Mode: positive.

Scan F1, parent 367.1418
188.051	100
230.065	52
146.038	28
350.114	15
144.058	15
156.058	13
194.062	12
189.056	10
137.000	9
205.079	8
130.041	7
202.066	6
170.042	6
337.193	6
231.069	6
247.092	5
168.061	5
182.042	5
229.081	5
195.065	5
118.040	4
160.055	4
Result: Losses from the precursor: NH3 to 350.114. Ranked ion formulas (unconfirmed): C14H24N4NaO4S+ (88% of fragment height). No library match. RT 52 s.

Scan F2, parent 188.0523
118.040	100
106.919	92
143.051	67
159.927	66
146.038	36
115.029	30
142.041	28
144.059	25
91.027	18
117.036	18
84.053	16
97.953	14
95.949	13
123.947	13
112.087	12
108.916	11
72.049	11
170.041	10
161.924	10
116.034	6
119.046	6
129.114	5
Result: Losses from the precursor: H2O to 170.041. Formula: undetermined. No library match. RT 55 s.

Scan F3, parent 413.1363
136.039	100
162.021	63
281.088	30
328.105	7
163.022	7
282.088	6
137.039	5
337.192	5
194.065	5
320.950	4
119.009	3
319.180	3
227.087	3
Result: Ranked ion formulas (unconfirmed): C21H21N2O7+ (81% of fragment height). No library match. RT 133 s.

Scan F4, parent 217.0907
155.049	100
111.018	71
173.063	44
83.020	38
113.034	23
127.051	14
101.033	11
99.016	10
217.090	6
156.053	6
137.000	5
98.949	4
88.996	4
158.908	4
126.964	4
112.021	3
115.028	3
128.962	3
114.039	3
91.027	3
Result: Fragments with one fitting formula: 111.018 C4H3N2O2+. Formula: undetermined. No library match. RT 169 s.

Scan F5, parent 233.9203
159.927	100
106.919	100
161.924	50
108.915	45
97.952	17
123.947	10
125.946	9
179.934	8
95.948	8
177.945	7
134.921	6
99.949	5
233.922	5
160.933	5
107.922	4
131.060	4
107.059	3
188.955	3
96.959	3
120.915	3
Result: Likely inorganic or metal-containing ion. RT 193 s.

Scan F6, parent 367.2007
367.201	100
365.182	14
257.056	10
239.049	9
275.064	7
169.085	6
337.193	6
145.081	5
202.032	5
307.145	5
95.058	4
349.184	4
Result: Best ion formula, uncertain: C22H27N2O3+. A better scan would help confirm this. RT 198 s.

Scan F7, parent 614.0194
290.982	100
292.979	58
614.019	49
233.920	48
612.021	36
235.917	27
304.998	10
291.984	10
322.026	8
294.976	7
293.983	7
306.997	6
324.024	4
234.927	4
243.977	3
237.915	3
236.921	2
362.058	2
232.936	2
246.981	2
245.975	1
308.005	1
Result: Likely inorganic or metal-containing ion. RT 208 s.

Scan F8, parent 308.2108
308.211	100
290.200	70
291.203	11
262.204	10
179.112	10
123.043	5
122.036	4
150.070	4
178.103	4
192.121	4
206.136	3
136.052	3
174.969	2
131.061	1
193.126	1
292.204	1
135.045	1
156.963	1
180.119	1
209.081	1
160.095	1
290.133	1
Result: Losses from the precursor: H2O to 290.200, CH2O2 to 262.204. Formula: undetermined. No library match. RT 212 s.

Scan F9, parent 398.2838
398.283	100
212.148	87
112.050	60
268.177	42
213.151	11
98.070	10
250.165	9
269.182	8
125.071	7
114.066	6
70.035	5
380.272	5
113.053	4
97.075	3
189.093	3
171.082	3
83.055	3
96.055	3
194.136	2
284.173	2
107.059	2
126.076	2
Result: Fragments with one fitting formula: 125.071 C6H9N2O+, 114.066 C4H8N3O+, 112.050 C4H6N3O+. Formula: undetermined. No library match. RT 221 s.

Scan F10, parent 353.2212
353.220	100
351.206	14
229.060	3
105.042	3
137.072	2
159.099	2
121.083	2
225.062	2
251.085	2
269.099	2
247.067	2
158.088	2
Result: Ion C20H30N2NaO2+, likely [M+Na]+ of C20H30N2O2; structure open. RT 231 s.

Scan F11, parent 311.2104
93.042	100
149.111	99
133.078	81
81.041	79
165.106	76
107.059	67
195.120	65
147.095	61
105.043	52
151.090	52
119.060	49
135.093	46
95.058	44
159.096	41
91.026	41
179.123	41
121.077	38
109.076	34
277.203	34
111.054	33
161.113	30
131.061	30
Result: Fragments with one fitting formula: 131.061 C8H7N2+, 119.060 C7H7N2+, 109.076 C6H9N2+. Formula: undetermined. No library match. RT 242 s.

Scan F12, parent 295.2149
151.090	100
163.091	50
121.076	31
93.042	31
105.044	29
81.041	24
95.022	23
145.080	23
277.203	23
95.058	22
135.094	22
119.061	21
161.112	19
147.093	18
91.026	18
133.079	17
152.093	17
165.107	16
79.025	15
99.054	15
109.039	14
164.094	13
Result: Losses from the precursor: H2O to 277.203. Fragments with one fitting formula: 121.076 C7H9N2+, 119.061 C7H7N2+. Formula: undetermined. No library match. RT 252 s.

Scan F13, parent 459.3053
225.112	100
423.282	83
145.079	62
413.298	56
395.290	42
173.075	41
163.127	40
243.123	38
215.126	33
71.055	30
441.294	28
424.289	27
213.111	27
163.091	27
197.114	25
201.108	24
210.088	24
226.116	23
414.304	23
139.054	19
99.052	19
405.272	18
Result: Losses from the precursor: H2O to 441.294, 2 H2O to 423.282, CH2O2 to 413.298, CH2O2 + H2O to 395.290. Formula: undetermined. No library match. RT 267 s.

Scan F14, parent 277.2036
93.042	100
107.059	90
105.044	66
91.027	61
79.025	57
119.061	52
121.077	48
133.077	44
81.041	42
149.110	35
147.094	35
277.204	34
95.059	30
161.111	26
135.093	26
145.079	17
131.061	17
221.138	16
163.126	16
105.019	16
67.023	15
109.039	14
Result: Fragments with one fitting formula: 109.039 C5H5N2O+. Formula: undetermined. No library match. RT 277 s.

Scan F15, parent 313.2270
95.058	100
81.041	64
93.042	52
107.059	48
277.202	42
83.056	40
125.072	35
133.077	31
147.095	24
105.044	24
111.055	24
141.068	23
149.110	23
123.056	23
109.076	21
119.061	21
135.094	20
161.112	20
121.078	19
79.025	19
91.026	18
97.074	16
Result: Fragments with one fitting formula: 123.056 C6H7N2O+, 111.055 C5H7N2O+, 109.076 C6H9N2+, 105.044 C6H5N2+. Formula: undetermined. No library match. RT 278 s.

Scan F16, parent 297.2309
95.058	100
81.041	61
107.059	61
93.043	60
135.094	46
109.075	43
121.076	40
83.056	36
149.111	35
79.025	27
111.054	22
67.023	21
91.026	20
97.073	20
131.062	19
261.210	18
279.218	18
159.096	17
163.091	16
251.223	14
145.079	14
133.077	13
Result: Losses from the precursor: 2 H2O to 261.210. Fragments with one fitting formula: 121.076 C7H9N2+, 109.075 C6H9N2+. Formula: undetermined. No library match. RT 289 s.

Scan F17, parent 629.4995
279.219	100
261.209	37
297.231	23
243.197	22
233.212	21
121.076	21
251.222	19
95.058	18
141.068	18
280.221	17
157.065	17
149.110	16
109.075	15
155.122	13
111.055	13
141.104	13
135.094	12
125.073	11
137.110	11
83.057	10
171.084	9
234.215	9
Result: Fragments with one fitting formula: 121.076 C7H9N2+, 111.055 C5H7N2O+. Formula: undetermined. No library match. RT 290 s.

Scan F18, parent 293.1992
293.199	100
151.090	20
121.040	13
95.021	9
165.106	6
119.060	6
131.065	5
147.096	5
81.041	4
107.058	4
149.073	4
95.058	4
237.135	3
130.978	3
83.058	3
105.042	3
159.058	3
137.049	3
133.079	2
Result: Losses from the precursor: C4H8 to 237.135. Fragments with one fitting formula: 119.060 C7H7N2+. Formula: undetermined. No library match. RT 291 s.

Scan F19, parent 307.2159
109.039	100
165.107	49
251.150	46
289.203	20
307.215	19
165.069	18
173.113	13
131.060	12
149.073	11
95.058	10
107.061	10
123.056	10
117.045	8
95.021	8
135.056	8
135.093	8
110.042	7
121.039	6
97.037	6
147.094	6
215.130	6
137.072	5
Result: Best ion formula, uncertain: C21H27N2+. May be an in-source fragment. Much of the strong signal is not assigned to this ion. RT 298 s.

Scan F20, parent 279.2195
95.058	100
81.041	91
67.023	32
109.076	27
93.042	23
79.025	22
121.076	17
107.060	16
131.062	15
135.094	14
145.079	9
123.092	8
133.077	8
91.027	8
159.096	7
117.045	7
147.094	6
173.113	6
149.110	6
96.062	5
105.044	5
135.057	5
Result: Fragments with one fitting formula: 123.092 C7H11N2+, 121.076 C7H9N2+. Formula: undetermined. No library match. RT 302 s.

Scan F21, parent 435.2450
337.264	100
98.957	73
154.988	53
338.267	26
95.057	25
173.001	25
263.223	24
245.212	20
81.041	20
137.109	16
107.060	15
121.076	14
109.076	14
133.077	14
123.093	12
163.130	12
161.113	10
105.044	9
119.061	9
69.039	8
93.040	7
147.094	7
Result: Fragments with one fitting formula: 121.076 C7H9N2+, 119.061 C7H7N2+, 109.076 C6H9N2+, 107.060 C6H7N2+, 105.044 C6H5N2+. Formula: undetermined. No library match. RT 305 s.

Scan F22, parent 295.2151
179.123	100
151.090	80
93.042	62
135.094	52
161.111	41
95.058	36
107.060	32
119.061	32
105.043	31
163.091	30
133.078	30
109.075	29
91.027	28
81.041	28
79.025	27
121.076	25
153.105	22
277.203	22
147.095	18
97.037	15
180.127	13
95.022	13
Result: Losses from the precursor: H2O to 277.203. Fragments with one fitting formula: 121.076 C7H9N2+, 109.075 C6H9N2+, 107.060 C6H7N2+. Formula: undetermined. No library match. RT 308 s.

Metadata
Sample origin: Clavariadelphus occidentalis
Acquired on: impact HD
Material: mushroom fruiting body tissue
Extract: methanol
Setting: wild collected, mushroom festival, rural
Data set: Mount Pisgah Mushrooms 2019 Samples
